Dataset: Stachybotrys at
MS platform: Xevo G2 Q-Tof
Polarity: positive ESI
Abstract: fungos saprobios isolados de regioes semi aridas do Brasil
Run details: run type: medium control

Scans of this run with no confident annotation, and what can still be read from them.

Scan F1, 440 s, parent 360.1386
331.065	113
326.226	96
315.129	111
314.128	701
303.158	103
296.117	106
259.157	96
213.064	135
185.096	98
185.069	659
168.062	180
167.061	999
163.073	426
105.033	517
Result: Ion formula probably C21H18N3O3+. Confidence 0.60.
Structure candidates for C21H17N3O3 [M+H]+, most likely first: O=C(NC(Cc1ccccc1)C(=O)O)c1nccc2c1[nH]c1ccccc12, p=0.19 | something else, p=0.81
Peak formulas, by exact mass: 314.128 = C20H16N3O+ (loss of CH2O2) | 296.117 = C20H14N3+ (loss of CH2O2 + H2O) | 185.096 = C13H13O+ | 185.069 = C11H9N2O+ | 167.061 = C11H7N2+ | 163.073 = C8H9N3O+• | 105.033 = C7H5O+

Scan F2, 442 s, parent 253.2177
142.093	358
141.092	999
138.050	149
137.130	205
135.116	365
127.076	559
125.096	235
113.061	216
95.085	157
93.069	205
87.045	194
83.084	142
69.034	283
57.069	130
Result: Ion formula probably C16H29O2+. Confidence 0.75.
Structure candidates for C16H28O2 [M+H]+, most likely first: Geranyl 2-ethylbutyrate, CCC(CC)C(=O)OCC=C(C)CCC=C(C)C, p=0.10 | 3,7-Dimethyl-2,6-octadienyl hexanoate, CCCCCC(=O)OCC=C(C)CCC=C(C)C, p=0.08 | CC1=CC(C)C(C)(C2OC(C)CC(C)(C)O2)CC1, p=0.05 | something else, p=0.77
Peak formulas, by exact mass: 141.092 = C8H13O2+ | 135.116 = C10H15+ | 127.076 = C7H11O2+ | 125.096 = C8H13O+ | 113.061 = C6H9O2+ | 95.085 = C7H11+ | 87.045 = C4H7O2+ | 69.034 = C4H5O+ | 57.069 = C4H9+

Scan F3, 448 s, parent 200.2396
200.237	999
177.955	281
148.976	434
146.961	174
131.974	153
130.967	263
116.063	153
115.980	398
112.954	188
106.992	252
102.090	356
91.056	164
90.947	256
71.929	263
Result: Ion formula probably C13H30N+. Much of the strong signal is not assigned to this ion.

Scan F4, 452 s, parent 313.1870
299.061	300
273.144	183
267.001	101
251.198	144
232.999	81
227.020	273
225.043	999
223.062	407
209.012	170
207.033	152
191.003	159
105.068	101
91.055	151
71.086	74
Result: Small ions: 91.055 C7H7+, 71.086 C5H11+. No formula scored well. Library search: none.

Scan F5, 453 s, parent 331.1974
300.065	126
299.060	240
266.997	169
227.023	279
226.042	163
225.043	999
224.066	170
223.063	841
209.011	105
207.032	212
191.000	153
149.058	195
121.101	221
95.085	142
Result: Small ions: 121.101 C9H13+, 95.085 C7H11+. No formula scored well. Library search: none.

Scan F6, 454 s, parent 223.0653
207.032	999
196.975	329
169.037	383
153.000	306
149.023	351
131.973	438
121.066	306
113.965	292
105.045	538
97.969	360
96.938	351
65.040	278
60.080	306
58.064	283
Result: No formula scored well. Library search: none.

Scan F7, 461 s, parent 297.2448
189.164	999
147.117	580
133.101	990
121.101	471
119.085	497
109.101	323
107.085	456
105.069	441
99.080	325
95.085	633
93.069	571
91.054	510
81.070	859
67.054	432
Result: Composition C18H33O3+; not identified further. Confidence 0.93.
Peak formulas, by exact mass: 147.117 = C11H15+ | 133.101 = C10H13+ | 121.101 = C9H13+ | 119.085 = C9H11+ | 109.101 = C8H13+ | 107.085 = C8H11+ | 105.069 = C8H9+ | 99.080 = C6H11O+ | 95.085 = C7H11+ | 93.069 = C7H9+ | 91.054 = C7H7+ | 81.070 = C6H9+ | 67.054 = C5H7+

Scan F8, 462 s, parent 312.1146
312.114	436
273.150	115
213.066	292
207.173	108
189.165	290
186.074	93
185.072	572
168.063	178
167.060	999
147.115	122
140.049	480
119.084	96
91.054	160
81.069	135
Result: Likely formula C20H13N3O ([M+H]+, ion C20H14N3O+). A better scan would help confirm this. Confidence 0.91.
Structure candidates for C20H13N3O [M+H]+, most likely first: (1H-Indol-3-yl)(9H-pyrido[3,4-b]indol-1-yl)methanone, O=C(c1c[nH]c2ccccc12)c1nccc2c1[nH]c1ccccc12, p=0.17 | something else, p=0.83
Peak formulas, by exact mass: 312.114 = precursor | 185.072 = C11H9N2O+ | 167.060 = C11H7N2+ | 140.049 = C10H6N+ | 91.054 = C7H7+

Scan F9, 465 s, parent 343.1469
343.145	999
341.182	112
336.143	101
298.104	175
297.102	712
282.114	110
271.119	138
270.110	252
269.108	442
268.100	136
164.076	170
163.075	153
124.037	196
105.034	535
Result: Ion formula probably C22H19N2O2+. Confidence 0.61.
Peak formulas, by exact mass: 343.145 = precursor | 297.102 = C20H13N2O+ (loss of C2H6O) | 282.114 = C20H14N2+• | 269.108 = C19H13N2+ (loss of C3H6O2) | 268.100 = C19H12N2+• | 163.075 = C10H11O2+ | 105.034 = C7H5O+

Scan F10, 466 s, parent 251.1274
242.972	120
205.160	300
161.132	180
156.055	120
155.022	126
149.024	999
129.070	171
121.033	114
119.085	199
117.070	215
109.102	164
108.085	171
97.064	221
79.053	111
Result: Ion formula probably C12H20NaO4+. Much of the strong signal is not assigned to this ion.

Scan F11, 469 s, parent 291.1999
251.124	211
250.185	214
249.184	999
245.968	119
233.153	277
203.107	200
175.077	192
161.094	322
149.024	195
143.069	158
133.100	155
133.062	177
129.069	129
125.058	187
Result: Ion formula probably C18H27O3+. A better scan would help confirm this.

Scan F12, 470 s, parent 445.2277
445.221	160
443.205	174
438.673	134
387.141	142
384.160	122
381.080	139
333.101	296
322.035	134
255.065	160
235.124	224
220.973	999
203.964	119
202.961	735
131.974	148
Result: [M+Na]+ of C20H38O7S; best candidate, uncertain: Docusate, CCCCC(CC)COC(=O)CC(C(=O)OCC(CC)CCCC)S(=O)(=O)O.

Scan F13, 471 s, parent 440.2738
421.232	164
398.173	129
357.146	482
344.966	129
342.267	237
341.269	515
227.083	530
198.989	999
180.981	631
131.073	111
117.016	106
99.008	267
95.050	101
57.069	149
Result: Small ions: 99.008 C4H3O3+, 57.069 C4H9+. No formula scored well. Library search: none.

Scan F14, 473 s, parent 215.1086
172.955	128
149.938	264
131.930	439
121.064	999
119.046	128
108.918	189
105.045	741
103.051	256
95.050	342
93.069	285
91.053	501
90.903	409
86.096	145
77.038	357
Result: Small ions: 95.050 C6H7O+. No formula scored well. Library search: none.

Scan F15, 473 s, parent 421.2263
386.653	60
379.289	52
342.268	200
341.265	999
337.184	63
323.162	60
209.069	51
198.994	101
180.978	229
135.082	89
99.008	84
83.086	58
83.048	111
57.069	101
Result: Precursor loses SO3 to 341.265. Small ions: 99.008 C4H3O3+, 83.086 C6H11+, 57.069 C4H9+. No formula scored well. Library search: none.

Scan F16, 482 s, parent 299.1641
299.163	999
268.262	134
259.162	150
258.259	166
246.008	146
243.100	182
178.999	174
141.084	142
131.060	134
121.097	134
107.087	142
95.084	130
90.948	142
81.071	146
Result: Ion formula probably C17H24NaO3+. Much of the strong signal is not assigned to this ion.

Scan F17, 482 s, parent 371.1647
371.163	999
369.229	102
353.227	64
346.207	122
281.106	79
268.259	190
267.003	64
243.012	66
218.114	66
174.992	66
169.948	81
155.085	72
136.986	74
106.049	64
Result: Small ions: 155.085 C12H11+, 106.049 C3H8NO3+. No formula scored well. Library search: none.

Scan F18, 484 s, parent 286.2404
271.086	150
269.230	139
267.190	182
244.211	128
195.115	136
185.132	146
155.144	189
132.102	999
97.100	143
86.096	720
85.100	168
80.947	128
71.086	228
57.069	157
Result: Tentatively Leu-C10:0, CCCCCCCCCC(=O)NC(CC(C)C)C(=O)O or a related isomer (C16H31NO3, [M+H]+). Likely class: Carboxylic acids and derivatives. Confidence 0.58.
Structure candidates for C16H31NO3 [M+H]+, most likely first: Leu-C10:0, CCCCCCCCCC(=O)NC(CC(C)C)C(=O)O, p=0.32 | 2-(decanoylamino)hexanoic acid, CCCCCCCCCC(=O)NC(CCCC)C(=O)O, p=0.04 | something else, p=0.64
Peak formulas, by exact mass: 155.144 = C10H19O+ | 132.102 = C6H14NO2+ | 97.100 = C7H13+ | 86.096 = C5H12N+ | 85.100 = C6H13+ | 71.086 = C5H11+ | 57.069 = C4H9+

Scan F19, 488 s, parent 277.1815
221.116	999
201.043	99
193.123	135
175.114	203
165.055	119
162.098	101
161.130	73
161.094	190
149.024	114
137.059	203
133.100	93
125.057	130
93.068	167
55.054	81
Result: Ion formula probably C17H25O3+. Confidence 0.89.
Peak formulas, by exact mass: 221.116 = C13H17O3+ (loss of C4H8) | 193.123 = C12H17O2+ (loss of C5H8O) | 165.055 = C9H9O3+ | 149.024 = C8H5O3+ | 137.059 = C8H9O2+ | 55.054 = C4H7+

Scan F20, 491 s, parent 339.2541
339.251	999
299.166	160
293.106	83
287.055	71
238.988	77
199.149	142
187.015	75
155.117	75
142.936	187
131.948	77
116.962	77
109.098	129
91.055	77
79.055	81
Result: Composition C18H36NaO4+; not identified further. This ion alone may not settle the call.

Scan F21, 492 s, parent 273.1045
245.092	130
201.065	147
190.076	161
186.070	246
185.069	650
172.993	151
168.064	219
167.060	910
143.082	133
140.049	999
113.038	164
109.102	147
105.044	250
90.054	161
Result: Ion formula probably C18H13N2O+.

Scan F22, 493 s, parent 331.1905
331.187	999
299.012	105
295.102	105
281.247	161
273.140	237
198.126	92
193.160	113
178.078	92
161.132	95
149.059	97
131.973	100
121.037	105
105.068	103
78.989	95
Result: Ion formula probably C18H28NaO4+.

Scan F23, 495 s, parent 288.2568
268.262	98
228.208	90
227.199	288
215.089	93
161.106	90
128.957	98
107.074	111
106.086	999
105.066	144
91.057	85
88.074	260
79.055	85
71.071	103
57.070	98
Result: Tentatively Lauryl diethanolamide, CCCCCCCCCCCC(=O)N(CCO)CCO or a related isomer (C16H33NO3, [M+H]+). Likely class: Fatty Acyls. Confidence 0.58.
Structure candidates for C16H33NO3 [M+H]+, most likely first: Lauryl diethanolamide, CCCCCCCCCCCC(=O)N(CCO)CCO, p=0.58 | something else, p=0.42
Peak formulas, by exact mass: 107.074 = C7H9N+• | 106.086 = C4H12NO2+ | 79.055 = C6H7+ | 57.070 = C4H9+

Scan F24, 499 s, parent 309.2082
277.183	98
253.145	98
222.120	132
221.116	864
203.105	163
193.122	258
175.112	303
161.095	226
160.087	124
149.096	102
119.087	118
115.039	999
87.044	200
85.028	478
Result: Likely formula C18H28O4 ([M+H]+, ion C18H29O4+). Confidence 0.79.
Peak formulas, by exact mass: 253.145 = C14H21O4+ (loss of C4H8) | 221.116 = C13H17O3+ (loss of C5H12O) | 193.122 = C12H17O2+ | 175.112 = C12H15O+ | 161.095 = C11H13O+ | 160.087 = C11H12O+• | 149.096 = C10H13O+ | 115.039 = C5H7O3+ | 87.044 = C4H7O2+ | 85.028 = C4H5O2+

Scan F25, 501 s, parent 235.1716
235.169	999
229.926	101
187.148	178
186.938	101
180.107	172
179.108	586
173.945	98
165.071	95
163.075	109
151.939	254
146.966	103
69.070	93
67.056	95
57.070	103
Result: Likely formula C15H22O2 ([M+H]+, ion C15H23O2+).

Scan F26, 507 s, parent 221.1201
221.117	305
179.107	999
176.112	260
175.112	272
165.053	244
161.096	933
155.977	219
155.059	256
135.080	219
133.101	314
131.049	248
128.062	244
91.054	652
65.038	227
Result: Likely formula C13H16O3 ([M+H]+, ion C13H17O3+).

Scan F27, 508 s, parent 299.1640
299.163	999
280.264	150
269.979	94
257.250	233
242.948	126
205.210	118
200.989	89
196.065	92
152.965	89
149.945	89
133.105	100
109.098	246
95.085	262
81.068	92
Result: Ion formula probably C17H24NaO3+. A better scan would help confirm this.

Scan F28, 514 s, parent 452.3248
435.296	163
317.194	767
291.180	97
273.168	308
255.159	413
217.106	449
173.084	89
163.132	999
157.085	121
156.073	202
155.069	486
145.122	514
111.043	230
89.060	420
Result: [M+NH4]+ of C22H42O8; best candidate, uncertain: Bis[2-(2-butoxyethoxy)ethyl] hexandioate, CCCCOCCOCCOC(=O)CCCCC(=O)OCCOCCOCCCC. Confidence 0.69.
Structure candidates for C22H42O8 [M+NH4]+, most likely first: Bis[2-(2-butoxyethoxy)ethyl] hexandioate, CCCCOCCOCCOC(=O)CCCCC(=O)OCCOCCOCCCC, p=0.69 | bis[2-[2-(2-methylpropoxy)ethoxy]ethyl] hexanedioate, CC(C)COCCOCCOC(=O)CCCCC(=O)OCCOCCOCC(C)C, p=0.07 | bis[2-(2-butoxyethoxy)ethyl] 3-methylpentanedioate, CCCCOCCOCCOC(=O)CC(C)CC(=O)OCCOCCOCCCC, p=0.03 | something else, p=0.21
Peak formulas, by exact mass: 435.296 = C22H43O8+ (loss of NH3) | 291.180 = C14H27O6+ | 217.106 = C10H17O5+ | 163.132 = C8H19O3+ | 157.085 = C8H13O3+ | 155.069 = C8H11O3+ | 145.122 = C8H17O2+ | 111.043 = C6H7O2+ | 89.060 = C4H9O2+

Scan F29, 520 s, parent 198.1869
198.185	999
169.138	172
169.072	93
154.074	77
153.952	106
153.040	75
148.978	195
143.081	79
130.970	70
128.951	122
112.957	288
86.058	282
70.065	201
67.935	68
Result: Ion formula probably C12H24NO+.
